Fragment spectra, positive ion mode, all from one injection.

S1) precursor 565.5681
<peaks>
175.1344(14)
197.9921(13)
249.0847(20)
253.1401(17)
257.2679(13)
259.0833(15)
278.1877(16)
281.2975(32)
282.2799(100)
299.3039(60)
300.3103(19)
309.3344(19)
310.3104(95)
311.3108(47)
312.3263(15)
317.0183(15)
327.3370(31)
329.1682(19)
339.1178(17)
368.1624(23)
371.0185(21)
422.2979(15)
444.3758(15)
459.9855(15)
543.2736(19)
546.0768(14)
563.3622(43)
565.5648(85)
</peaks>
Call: The ion is C36H73N2O2+. This scan alone may not settle the call. tR 9.8 min.

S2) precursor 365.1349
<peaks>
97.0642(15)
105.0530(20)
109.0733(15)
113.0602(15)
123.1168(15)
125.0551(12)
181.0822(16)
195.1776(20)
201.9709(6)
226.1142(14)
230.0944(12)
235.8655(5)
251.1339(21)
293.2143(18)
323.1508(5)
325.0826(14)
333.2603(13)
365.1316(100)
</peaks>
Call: Fragments with one fitting formula: 123.1168 C9H15+, 113.0602 C6H9O2+. tR 9.7 min.

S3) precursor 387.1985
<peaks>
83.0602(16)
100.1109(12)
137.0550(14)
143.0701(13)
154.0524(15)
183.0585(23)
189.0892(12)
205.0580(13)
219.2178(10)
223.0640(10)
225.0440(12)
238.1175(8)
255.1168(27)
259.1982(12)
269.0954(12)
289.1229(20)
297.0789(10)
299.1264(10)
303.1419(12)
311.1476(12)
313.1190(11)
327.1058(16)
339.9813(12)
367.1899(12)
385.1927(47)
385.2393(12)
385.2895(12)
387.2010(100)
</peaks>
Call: Fragments with one fitting formula: 100.1109 C6H14N+, 83.0602 C4H7N2+. tR 9.8 min.

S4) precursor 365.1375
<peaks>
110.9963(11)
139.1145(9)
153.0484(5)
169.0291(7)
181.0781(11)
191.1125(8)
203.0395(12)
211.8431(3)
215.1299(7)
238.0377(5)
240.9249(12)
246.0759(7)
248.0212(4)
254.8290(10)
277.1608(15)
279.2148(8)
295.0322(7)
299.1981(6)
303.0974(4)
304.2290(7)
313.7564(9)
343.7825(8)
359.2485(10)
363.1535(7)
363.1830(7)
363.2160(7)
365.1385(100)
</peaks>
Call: Tentative composition C20H22NaO5+. This ion alone may not settle the call. tR 9.8 min.

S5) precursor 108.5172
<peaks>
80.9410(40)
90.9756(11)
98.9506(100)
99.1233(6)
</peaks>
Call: Reads as inorganic or metal-containing ion. This scan alone may not settle the call. tR 9.9 min.

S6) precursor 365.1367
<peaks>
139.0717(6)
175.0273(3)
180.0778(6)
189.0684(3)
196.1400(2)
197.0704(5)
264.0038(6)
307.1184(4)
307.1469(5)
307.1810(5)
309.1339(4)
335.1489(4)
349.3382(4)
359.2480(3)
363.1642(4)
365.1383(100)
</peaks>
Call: Tentative composition C20H22NaO5+. This ion alone may not settle the call. tR 9.9 min.

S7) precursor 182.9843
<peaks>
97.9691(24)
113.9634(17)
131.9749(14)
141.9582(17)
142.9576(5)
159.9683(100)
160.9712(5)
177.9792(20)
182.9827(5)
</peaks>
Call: Reads as inorganic or metal-containing ion. tR 10.0 min.

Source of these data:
Organism: Homo sapiens
Mass spectrometer: maXis
Preparation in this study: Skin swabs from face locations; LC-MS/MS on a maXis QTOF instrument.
Sample: time: end of washout, week 4; treatment: no cleanser (washout, water only); material: facial skin swab
Data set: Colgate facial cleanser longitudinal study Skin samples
